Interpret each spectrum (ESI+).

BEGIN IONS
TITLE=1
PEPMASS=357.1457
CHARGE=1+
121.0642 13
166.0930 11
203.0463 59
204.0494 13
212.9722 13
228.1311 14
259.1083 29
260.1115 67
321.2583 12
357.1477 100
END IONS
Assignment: Low-mass fragments fit 121.0642 C8H9O+. Retention time: 10.4 min.

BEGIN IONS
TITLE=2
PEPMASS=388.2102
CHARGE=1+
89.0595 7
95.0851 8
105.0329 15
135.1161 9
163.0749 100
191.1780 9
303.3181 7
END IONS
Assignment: Best ion formula, uncertain: C22H30NO5+. Retention time: 10.4 min.
Annotated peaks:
191.1780 = C14H23+
163.0749 = C10H11O2+
135.1161 = C10H15+
105.0329 = C7H5O+
95.0851 = C7H11+

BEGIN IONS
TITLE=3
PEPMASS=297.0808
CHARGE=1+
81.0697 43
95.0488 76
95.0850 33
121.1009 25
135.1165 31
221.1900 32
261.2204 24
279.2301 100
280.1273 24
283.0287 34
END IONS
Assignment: Low-mass fragments fit 121.1009 C9H13+, 95.0850 C7H11+, 95.0488 C6H7O+, 81.0697 C6H9+. Retention time: 10.5 min.

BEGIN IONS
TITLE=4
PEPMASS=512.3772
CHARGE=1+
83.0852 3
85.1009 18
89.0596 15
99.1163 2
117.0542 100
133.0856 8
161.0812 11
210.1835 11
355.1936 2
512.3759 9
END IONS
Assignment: Likely CCCCCCCCCCOCCOCCOCCOCCOCCOCCOCC(=O)OC or a close isomer (C25H50O9, [M+NH4]+). Retention time: 10.5 min.
Possible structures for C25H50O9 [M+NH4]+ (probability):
CCCCCCCCCCOCCOCCOCCOCCOCCOCCOCC(=O)OC, p=0.74
none of these, p=0.26
Annotated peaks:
512.3759 = precursor
210.1835 = C13H24NO+
133.0856 = C6H13O3+
117.0542 = C5H9O3+
89.0596 = C4H9O2+
85.1009 = C6H13+

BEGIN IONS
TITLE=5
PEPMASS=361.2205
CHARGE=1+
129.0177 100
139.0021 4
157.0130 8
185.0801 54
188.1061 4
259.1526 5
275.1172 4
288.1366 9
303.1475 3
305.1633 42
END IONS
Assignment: Best ion formula, uncertain: C18H33O7+. This ion alone may not settle the call. Retention time: 10.5 min.
Annotated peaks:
259.1526 = C13H23O5+
185.0801 = C9H13O4+
157.0130 = C6H5O5+
129.0177 = C5H5O4+

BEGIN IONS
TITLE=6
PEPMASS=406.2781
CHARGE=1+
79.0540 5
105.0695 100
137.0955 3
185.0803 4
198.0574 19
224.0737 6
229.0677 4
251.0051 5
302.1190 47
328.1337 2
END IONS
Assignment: [M+NH4]+ of C20H36O7; a weak lead is CCCCCCOC(=O)C(O)(CC(=O)OCCCC)CC(=O)OCCCC or something close to it. A better scan would help confirm this. Retention time: 10.5 min.
Possible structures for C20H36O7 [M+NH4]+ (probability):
CCCCCCOC(=O)C(O)(CC(=O)OCCCC)CC(=O)OCCCC, p=0.22
CCCCCCOC(=O)CC(O)(CC(=O)OCCCC)C(=O)OCCCC (in silico), p=0.09
none of these, p=0.69
Annotated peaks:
105.0695 = C8H9+
79.0540 = C6H7+

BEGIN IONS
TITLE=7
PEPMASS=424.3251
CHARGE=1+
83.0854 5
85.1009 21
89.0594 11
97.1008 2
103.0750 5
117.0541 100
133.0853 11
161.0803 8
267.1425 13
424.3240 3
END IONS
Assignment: Likely CCCCCCCCCCOCCOCCOCCOCCOCC(=O)OC or a close isomer (C21H42O7, [M+NH4]+). Retention time: 10.6 min.
Possible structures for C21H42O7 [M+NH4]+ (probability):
CCCCCCCCCCOCCOCCOCCOCCOCC(=O)OC, p=0.73
none of these, p=0.27
Annotated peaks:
424.3240 = precursor
267.1425 = C11H23O7+
161.0803 = C7H13O4+
133.0853 = C6H13O3+
117.0541 = C5H9O3+
103.0750 = C5H11O2+
89.0594 = C4H9O2+
85.1009 = C6H13+
83.0854 = C6H11+

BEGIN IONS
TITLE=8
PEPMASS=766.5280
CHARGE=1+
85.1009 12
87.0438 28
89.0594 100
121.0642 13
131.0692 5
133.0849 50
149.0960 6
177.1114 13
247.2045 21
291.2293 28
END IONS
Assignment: [M+NH4]+ of C39H72O13; a weak lead is CCCCCCCCCc1ccc(OCCOCCOCCOCCOCCOCCOCCOCCOCCOCCOCCOCCO)cc1 or something close to it. Retention time: 10.6 min.
Possible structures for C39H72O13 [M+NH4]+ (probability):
CCCCCCCCCc1ccc(OCCOCCOCCOCCOCCOCCOCCOCCOCCOCCOCCOCCO)cc1, p=0.33
CCCCCCC(C)(C)c1ccc(OCCOCCOCCOCCOCCOCCOCCOCCOCCOCCOCCOCCO)cc1, p=0.04
none of these, p=0.63
Annotated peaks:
291.2293 = C19H31O2+
247.2045 = C17H27O+
177.1114 = C8H17O4+
149.0960 = C10H13O+
133.0849 = C6H13O3+
131.0692 = C6H11O3+
121.0642 = C8H9O+
89.0594 = C4H9O2+
87.0438 = C4H7O2+
85.1009 = C6H13+

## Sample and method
Source given for the study: environmental samples
Instrument: Q Exactive
Method: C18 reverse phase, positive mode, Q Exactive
Material: soil dissolved organic matter
Extract: solid phase extraction (PPL), methanol
Setting: Amazon rain-forest soil
Project: Soil DOM
